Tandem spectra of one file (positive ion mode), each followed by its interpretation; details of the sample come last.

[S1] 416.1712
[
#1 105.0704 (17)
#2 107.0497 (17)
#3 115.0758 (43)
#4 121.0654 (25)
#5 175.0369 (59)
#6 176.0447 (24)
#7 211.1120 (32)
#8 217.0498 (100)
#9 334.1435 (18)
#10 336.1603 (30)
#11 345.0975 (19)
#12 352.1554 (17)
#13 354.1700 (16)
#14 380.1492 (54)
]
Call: Reads as calcium adduct ion (CaC17H29N4O4Na+). Confidence 0.59. RT 6.0 min.

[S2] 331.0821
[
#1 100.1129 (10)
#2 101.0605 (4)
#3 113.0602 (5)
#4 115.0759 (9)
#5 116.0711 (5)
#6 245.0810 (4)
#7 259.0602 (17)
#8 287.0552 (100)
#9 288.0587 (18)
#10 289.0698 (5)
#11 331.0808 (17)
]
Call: Fragments with one fitting formula: 115.0759 C6H11O2+, 100.1129 C6H14N+. RT 6.0 min.

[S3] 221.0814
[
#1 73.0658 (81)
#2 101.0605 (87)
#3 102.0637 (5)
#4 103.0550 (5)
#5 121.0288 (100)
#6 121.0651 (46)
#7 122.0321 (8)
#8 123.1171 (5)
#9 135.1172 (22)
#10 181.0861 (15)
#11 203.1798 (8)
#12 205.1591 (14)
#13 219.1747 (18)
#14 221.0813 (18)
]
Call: C12H13O4+; most likely C12H12O4 as [M+H]+. No structure assigned. Confidence 0.81. RT 6.0 min.
Peak formulas, by exact mass: m/z 221.0813 C12H13O4+ precursor; m/z 121.0288 C7H5O2+ loss of C5H8O2; m/z 103.0550 C8H7+ loss of C4H6O4; m/z 101.0605 C5H9O2+ loss of C7H4O2; m/z 73.0658 C4H9O+ loss of C8H4O3

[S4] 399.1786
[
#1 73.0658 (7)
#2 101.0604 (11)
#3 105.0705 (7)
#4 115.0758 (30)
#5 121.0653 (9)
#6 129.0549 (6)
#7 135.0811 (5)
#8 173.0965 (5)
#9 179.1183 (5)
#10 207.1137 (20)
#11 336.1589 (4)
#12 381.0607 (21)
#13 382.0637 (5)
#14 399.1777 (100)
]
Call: Fragments with one fitting formula: 115.0758 C6H11O2+, 105.0705 C8H9+, 101.0604 C5H9O2+, 73.0658 C4H9O+. RT 6.0 min.

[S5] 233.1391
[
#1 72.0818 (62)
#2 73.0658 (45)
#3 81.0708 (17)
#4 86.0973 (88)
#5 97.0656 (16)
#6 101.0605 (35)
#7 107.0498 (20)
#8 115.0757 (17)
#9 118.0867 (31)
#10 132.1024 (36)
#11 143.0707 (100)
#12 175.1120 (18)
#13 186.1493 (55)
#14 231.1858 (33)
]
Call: Fragments with one fitting formula: 115.0757 C6H11O2+, 101.0605 C5H9O2+, 97.0656 C6H9O+, 86.0973 C5H12N+, 81.0708 C6H9+, 73.0658 C4H9O+, 72.0818 C4H10N+. Often a marker: 86.0973 (leucine or isoleucine immonium); isomers are possible. RT 6.0 min.

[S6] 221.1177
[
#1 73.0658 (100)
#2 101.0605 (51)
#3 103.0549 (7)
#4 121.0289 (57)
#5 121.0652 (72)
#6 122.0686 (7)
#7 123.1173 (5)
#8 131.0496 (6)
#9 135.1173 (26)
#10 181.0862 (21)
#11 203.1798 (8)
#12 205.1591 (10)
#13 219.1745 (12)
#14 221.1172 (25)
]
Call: Tentative composition C13H17O3+. The call may need more than this one scan. Confidence 0.56. RT 6.0 min.
Peak formulas, by exact mass: m/z 221.1172 C13H17O3+ precursor; m/z 181.0862 C10H13O3+ loss of C3H4; m/z 135.1173 C10H15+ loss of C3H2O3; m/z 131.0496 C9H7O+ loss of C4H10O2; m/z 123.1173 C9H15+ loss of C4H2O3; m/z 121.0289 C7H5O2+ loss of C6H12O; m/z 103.0549 C8H7+ loss of C5H10O3; m/z 101.0605 C5H9O2+ loss of C8H8O; m/z 73.0658 C4H9O+ loss of C9H8O2

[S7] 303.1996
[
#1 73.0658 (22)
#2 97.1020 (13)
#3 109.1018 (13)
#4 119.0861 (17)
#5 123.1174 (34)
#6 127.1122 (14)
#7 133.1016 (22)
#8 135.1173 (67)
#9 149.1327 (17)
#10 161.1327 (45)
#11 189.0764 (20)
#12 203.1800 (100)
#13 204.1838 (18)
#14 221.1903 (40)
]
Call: Ranked ion formulas (unconfirmed): C16H31O3S+ (score 0.71, explains 84%). If C16H31O3S+: fragment formulas: 221.1903 C15H25O+, 203.1800 C15H23+, 161.1327 C12H17+, 149.1327 C11H17+, 135.1173 C10H15+, 133.1016 C10H13+, 127.1122 C8H15O+, 123.1174 C9H15+, 119.0861 C9H11+, 109.1018 C8H13+, 97.1020 C7H13+, 73.0658 C4H9O+. RT 6.0 min.

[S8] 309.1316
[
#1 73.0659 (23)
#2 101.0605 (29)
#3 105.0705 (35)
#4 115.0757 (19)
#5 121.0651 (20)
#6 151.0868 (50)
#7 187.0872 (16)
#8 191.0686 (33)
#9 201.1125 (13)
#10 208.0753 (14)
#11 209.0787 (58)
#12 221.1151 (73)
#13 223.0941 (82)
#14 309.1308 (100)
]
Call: Fragments with one fitting formula: 105.0705 C8H9+, 101.0605 C5H9O2+, 73.0659 C4H9O+. RT 6.0 min.

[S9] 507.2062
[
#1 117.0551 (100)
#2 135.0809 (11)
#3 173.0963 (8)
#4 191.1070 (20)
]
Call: Fragments with one fitting formula: 117.0551 C5H9O3+. RT 6.0 min.

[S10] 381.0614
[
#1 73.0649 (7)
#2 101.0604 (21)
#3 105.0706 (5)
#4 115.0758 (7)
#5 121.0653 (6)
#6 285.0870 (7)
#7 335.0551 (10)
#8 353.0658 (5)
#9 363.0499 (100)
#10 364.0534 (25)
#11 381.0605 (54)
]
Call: Tentative composition C20H13O8+. A better scan would help confirm this. Confidence 0.71. RT 6.1 min.
Peak formulas, by exact mass: m/z 381.0605 C20H13O8+ precursor; m/z 363.0499 C20H11O7+ loss of H2O; m/z 353.0658 C19H13O7+ loss of CO; m/z 335.0551 C19H11O6+ loss of CH2O2

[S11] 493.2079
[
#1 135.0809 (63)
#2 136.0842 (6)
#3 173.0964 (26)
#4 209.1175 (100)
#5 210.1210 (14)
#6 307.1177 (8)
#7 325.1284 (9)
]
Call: Tentative composition C25H33O10+. This ion alone may not settle the call. Confidence 0.72. RT 6.1 min.
Peak formulas, by exact mass: m/z 325.1284 C16H21O7+ loss of C9H12O3; m/z 307.1177 C16H19O6+ loss of C9H14O4; m/z 209.1175 C12H17O3+; m/z 173.0964 C12H13O+

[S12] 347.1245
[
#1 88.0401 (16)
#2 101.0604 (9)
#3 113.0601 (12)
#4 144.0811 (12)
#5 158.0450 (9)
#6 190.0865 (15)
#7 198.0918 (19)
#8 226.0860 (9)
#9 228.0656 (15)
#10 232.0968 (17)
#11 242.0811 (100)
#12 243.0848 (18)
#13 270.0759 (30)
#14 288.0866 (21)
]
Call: Ranked ion formulas (unconfirmed): C17H19N2O6+ (score 0.19, explains 94%). Fragments with one fitting formula: 144.0811 C10H10N+, 113.0601 C6H9O2+, 101.0604 C5H9O2+, 88.0401 C3H6NO2+. RT 6.1 min.

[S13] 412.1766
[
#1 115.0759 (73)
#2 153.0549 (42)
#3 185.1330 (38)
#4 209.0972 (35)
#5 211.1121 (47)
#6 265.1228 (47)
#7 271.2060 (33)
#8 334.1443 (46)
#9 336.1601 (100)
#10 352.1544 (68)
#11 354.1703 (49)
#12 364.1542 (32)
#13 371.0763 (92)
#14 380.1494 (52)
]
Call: Reads as calcium adduct ion (CaC16H35NO6Cl+). Confidence 0.50. RT 6.1 min.

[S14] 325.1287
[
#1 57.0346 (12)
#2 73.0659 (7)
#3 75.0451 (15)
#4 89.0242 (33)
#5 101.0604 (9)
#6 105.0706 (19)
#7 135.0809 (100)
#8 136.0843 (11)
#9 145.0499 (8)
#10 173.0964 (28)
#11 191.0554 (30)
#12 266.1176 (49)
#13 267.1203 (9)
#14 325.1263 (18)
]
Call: Tentative composition C16H21O7+. Confidence 0.65. RT 6.1 min.
Peak formulas, by exact mass: m/z 325.1263 C16H21O7+ precursor; m/z 191.0554 C7H11O6+ loss of C9H10O; m/z 173.0964 C12H13O+ loss of C4H8O6; m/z 145.0499 C6H9O4+ loss of C10H12O3; m/z 105.0706 C8H9+; m/z 101.0604 C5H9O2+; m/z 89.0242 C3H5O3+; m/z 75.0451 C3H7O2+; m/z 73.0659 C4H9O+; m/z 57.0346 C3H5O+

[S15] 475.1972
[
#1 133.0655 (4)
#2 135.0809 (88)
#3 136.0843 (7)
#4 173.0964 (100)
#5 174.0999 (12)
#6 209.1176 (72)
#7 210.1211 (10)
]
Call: Ranked ion formulas (unconfirmed): C26H27N4O5+ (score 0.10, explains 97%). RT 6.1 min.

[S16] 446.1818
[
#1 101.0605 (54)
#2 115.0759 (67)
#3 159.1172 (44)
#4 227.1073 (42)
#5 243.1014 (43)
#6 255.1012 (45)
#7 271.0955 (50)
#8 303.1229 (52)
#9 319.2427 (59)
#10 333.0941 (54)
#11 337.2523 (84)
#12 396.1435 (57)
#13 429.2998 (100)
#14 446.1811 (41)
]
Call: Tentative composition C23H28NO8+. A better scan would help confirm this. Confidence 0.73. RT 6.1 min.
Peak formulas, by exact mass: m/z 446.1811 C23H28NO8+ precursor; m/z 396.1435 C22H22NO6+ loss of CH6O2; m/z 303.1229 C17H19O5+ loss of C6H9NO3; m/z 255.1012 C16H15O3+ loss of C7H13NO5; m/z 243.1014 C15H15O3+; m/z 227.1073 C15H15O2+; m/z 159.1172 C12H15+; m/z 115.0759 C6H11O2+; m/z 101.0605 C5H9O2+

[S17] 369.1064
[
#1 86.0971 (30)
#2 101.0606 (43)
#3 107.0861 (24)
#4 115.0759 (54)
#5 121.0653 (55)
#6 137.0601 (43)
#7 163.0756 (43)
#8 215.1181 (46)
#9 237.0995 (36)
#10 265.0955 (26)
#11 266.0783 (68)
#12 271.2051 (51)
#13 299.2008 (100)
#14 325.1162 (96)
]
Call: Fragments with one fitting formula: 115.0759 C6H11O2+, 107.0861 C8H11+, 101.0606 C5H9O2+, 86.0971 C5H12N+. Often a marker: 86.0971 (leucine or isoleucine immonium); isomers are possible. RT 6.1 min.

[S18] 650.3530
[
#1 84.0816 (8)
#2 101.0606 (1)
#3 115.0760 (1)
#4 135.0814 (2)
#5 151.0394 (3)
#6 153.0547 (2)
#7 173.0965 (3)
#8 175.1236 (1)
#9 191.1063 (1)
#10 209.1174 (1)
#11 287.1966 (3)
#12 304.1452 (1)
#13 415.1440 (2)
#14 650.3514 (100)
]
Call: Fragments with one fitting formula: 115.0760 C6H11O2+, 101.0606 C5H9O2+, 84.0816 C5H10N+. Often a marker: 84.0816 (lysine or pipecolate immonium); isomers are possible. RT 6.1 min.

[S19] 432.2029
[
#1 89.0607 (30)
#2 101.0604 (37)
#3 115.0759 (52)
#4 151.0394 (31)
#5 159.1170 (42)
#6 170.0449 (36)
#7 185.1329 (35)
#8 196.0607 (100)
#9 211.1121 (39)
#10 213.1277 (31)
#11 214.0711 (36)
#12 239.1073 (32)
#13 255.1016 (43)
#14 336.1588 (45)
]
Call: Tentative composition C23H30NO7+. This ion alone may not settle the call. Confidence 0.64. RT 6.1 min.
Peak formulas, by exact mass: m/z 336.1588 C21H22NO3+ loss of C2H8O4; m/z 255.1016 C16H15O3+ loss of C7H15NO4; m/z 239.1073 C16H15O2+ loss of C7H15NO5; m/z 214.0711 C9H12NO5+; m/z 213.1277 C15H17O+; m/z 211.1121 C15H15O+; m/z 196.0607 C9H10NO4+; m/z 185.1329 C14H17+; m/z 170.0449 C7H8NO4+; m/z 159.1170 C12H15+; m/z 151.0394 C8H7O3+; m/z 115.0759 C6H11O2+; m/z 101.0604 C5H9O2+; m/z 89.0607 C4H9O2+

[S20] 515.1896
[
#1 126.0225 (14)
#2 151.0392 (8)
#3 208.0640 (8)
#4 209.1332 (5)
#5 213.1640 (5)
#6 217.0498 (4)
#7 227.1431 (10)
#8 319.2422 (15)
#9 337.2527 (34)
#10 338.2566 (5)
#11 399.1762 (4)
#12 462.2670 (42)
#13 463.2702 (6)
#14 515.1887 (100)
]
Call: Tentative composition C25H32NaO10+. This ion alone may not settle the call. RT 6.1 min.

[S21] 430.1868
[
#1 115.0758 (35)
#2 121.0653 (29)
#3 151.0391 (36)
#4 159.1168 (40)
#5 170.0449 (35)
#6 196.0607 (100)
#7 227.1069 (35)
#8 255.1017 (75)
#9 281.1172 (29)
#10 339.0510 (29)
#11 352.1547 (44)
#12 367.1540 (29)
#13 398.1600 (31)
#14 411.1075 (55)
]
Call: Reads as calcium adduct ion (CaC16H37NO7Cl+). Confidence 0.64. RT 6.1 min.

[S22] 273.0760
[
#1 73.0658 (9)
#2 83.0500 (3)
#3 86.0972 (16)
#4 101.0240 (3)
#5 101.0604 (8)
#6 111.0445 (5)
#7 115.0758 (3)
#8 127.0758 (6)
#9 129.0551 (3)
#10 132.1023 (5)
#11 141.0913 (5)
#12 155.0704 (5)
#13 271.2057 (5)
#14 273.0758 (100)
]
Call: Fragments with one fitting formula: 132.1023 C6H14NO2+, 115.0758 C6H11O2+, 111.0445 C6H7O2+, 101.0604 C5H9O2+, 101.0240 C4H5O3+, 86.0972 C5H12N+, 83.0500 C5H7O+, 73.0658 C4H9O+. Often a marker: 86.0972 (leucine or isoleucine immonium); isomers are possible. RT 6.1 min.

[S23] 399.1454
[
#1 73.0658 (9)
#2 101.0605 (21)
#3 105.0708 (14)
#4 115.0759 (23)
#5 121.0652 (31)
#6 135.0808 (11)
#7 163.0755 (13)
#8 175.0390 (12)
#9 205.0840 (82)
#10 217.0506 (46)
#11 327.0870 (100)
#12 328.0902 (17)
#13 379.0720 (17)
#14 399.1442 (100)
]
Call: Fragments with one fitting formula: 115.0759 C6H11O2+, 105.0708 C8H9+, 101.0605 C5H9O2+, 73.0658 C4H9O+. RT 6.1 min.

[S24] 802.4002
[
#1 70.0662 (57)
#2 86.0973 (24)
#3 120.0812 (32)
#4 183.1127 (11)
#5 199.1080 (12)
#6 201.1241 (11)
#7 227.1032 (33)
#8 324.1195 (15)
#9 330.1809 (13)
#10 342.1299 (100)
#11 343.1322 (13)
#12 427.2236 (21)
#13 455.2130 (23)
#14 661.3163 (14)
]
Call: Fragments with one fitting formula: 120.0812 C8H10N+, 86.0973 C5H12N+, 70.0662 C4H8N+. Often a marker: 120.0812 (phenylalanine immonium), 86.0973 (leucine or isoleucine immonium), 70.0662 (proline immonium); isomers are possible. RT 6.1 min.

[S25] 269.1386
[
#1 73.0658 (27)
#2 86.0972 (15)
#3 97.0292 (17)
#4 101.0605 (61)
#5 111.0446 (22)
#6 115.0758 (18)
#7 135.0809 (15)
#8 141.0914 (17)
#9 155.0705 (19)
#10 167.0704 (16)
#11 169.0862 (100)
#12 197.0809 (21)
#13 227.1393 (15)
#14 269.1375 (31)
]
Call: Fragments with one fitting formula: 115.0758 C6H11O2+, 111.0446 C6H7O2+, 101.0605 C5H9O2+, 97.0292 C5H5O2+, 86.0972 C5H12N+, 73.0658 C4H9O+. Often a marker: 86.0972 (leucine or isoleucine immonium); isomers are possible. RT 6.1 min.

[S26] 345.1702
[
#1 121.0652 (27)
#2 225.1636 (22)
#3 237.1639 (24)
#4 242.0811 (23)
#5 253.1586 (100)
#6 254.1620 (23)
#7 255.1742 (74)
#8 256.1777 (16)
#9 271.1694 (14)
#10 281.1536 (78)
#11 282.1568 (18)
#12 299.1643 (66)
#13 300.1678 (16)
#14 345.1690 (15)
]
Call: Reads as calcium adduct ion (CaC15H28N3O2Na+). Confidence 0.65. RT 6.2 min.

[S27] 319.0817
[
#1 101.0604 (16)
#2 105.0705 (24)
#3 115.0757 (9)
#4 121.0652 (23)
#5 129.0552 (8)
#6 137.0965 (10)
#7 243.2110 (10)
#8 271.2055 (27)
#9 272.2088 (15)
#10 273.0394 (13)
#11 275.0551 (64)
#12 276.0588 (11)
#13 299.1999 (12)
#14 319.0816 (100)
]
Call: Fragments with one fitting formula: 129.0552 C6H9O3+, 115.0757 C6H11O2+, 105.0705 C8H9+, 101.0604 C5H9O2+. RT 6.2 min.

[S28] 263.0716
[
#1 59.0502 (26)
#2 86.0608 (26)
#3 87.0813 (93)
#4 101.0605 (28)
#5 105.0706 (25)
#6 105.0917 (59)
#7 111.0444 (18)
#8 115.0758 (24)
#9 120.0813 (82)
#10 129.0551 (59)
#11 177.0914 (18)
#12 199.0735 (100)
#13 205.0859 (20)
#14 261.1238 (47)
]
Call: Fragments with one fitting formula: 129.0551 C6H9O3+, 120.0813 C8H10N+, 115.0758 C6H11O2+, 105.0917 C5H13O2+, 105.0706 C8H9+, 101.0605 C5H9O2+, 87.0813 C5H11O+, 86.0608 C4H8NO+. Often a marker: 120.0813 (phenylalanine immonium); isomers are possible. RT 6.2 min.

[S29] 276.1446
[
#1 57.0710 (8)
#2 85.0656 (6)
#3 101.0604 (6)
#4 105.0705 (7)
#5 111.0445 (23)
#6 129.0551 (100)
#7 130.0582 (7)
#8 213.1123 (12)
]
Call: Tentative composition C12H22NO6+. The call may need more than this one scan. Confidence 0.67. RT 6.2 min.
Peak formulas, by exact mass: m/z 213.1123 C11H17O4+ loss of CH5NO2; m/z 129.0551 C6H9O3+ loss of C6H13NO3; m/z 111.0445 C6H7O2+ loss of C6H15NO4; m/z 105.0705 C8H9+ loss of C4H13NO6; m/z 101.0604 C5H9O2+ loss of C7H13NO4; m/z 85.0656 C5H9O+ loss of C7H13NO5; m/z 57.0710 C4H9+

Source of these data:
Source: Fusarium fujikuroi
Mass spectrometer: Q Exactive
Sample: material: culture extract; medium: low-nitrogen ICI medium (6 mM NH4NO3); treatment: conditioned medium of R. solanacearum GMI1000 (ralsolamycin producer)
Title: Fusarium
